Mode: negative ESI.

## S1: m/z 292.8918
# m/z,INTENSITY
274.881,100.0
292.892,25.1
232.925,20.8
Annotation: Likely inorganic or metal-containing ion. A better scan would help confirm this. Elutes at 7.2 min. CE 30.

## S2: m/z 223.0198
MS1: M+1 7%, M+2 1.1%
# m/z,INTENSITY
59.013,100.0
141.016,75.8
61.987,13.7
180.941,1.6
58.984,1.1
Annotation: Likely salt cluster ion: C6H9O6Na2-. Elutes at 7.3 min. CE 30.

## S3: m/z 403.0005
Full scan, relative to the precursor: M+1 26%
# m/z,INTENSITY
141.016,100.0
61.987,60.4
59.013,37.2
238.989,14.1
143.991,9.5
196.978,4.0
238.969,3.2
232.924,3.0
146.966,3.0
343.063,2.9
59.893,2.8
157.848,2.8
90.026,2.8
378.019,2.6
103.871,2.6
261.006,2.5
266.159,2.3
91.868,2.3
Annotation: Likely salt cluster ion: C8H15O12PNa3-. Elutes at 7.3 min. CE 30.

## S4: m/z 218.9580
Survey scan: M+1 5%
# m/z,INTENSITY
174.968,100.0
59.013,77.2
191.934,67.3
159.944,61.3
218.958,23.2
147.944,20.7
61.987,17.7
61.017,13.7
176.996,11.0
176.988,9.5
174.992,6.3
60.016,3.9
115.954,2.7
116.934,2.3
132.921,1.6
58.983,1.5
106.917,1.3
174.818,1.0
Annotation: Likely inorganic or metal-containing ion. Elutes at 7.3 min. CE 30.

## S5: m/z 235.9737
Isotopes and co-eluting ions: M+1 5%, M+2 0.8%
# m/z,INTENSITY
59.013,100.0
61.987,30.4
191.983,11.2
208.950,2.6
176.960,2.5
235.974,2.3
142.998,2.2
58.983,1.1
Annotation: Likely salt cluster ion: C4H8NO6PK-. Elutes at 7.3 min. CE 30.

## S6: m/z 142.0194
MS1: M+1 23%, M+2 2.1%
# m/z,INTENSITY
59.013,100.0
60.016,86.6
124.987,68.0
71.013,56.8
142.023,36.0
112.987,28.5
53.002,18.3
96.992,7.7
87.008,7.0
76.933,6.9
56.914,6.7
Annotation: Unknown. Elutes at 7.4 min. CE 30.

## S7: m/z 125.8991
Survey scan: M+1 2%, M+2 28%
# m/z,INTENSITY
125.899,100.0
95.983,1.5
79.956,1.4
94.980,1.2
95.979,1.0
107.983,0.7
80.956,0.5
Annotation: Likely inorganic or metal-containing ion. Elutes at 7.4 min. CE 30.

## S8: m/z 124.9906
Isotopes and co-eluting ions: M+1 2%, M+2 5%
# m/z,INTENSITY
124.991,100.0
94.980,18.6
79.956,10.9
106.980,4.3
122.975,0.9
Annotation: Likely inorganic or metal-containing ion. Elutes at 7.4 min. CE 30.

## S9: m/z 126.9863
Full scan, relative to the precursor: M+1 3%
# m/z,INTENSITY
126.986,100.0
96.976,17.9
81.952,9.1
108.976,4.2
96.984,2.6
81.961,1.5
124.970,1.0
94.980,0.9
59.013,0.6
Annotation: Likely inorganic or metal-containing ion. Elutes at 7.4 min. CE 30.

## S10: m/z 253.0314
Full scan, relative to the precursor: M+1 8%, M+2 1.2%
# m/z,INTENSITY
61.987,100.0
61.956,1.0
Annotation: Likely inorganic or metal-containing ion. A better scan would help confirm this. Elutes at 7.5 min. CE 30.

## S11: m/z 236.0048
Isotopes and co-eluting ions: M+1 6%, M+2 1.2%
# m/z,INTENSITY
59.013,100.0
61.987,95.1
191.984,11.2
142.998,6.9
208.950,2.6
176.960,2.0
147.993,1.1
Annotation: Formula candidates: C6H6NO9- 0.78; C7H10NO4S2- 0.22. Assuming C6H6NO9-: peaks explained: 142.998 C5H3O5-, 59.013 C2H3O2-. Elutes at 7.5 min. CE 30.

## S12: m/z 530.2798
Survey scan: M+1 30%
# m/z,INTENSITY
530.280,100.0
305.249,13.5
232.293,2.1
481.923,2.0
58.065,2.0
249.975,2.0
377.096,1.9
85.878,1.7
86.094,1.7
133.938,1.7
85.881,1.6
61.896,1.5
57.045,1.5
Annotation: Not annotated. Elutes at 7.6 min. CE 30.

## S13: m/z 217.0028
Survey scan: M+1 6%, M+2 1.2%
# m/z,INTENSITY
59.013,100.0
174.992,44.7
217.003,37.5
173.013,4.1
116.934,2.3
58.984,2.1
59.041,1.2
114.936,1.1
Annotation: Losses from the precursor: C2H2O to 174.992. Formula candidates: C4H11O6P2- 0.31; C5H5N4O4S- 0.10. Elutes at 7.6 min. CE 30.

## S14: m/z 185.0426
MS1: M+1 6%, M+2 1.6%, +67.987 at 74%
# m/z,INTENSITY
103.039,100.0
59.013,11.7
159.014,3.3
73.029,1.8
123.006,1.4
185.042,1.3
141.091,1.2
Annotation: No confident match or formula. Elutes at 7.7 min. CE 30.

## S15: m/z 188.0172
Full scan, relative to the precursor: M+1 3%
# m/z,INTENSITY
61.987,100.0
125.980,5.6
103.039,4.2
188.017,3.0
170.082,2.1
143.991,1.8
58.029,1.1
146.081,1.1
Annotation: Likely inorganic or metal-containing ion. Elutes at 7.7 min. CE 30.

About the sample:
Species: Mus musculus
MS platform: Thermo Q Exactive HF-X Orbitrap
Preparation in this study: Liver cryo-homogenized, 30 mg extracted with acetonitrile/methanol/water (4/4/2), dried; HILIC (ZIC-HILIC) LC-MS on Q Exactive HF-X, positive and negative modes.
Study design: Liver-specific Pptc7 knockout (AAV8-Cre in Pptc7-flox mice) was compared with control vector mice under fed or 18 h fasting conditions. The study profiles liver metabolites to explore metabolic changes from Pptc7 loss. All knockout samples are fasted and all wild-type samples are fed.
Sample metadata: method: HILIC negative mode; genotype: wild type; material: Liver; treatment: fed (control); extract: acetonitrile/methanol/water 4/4/2
Dataset: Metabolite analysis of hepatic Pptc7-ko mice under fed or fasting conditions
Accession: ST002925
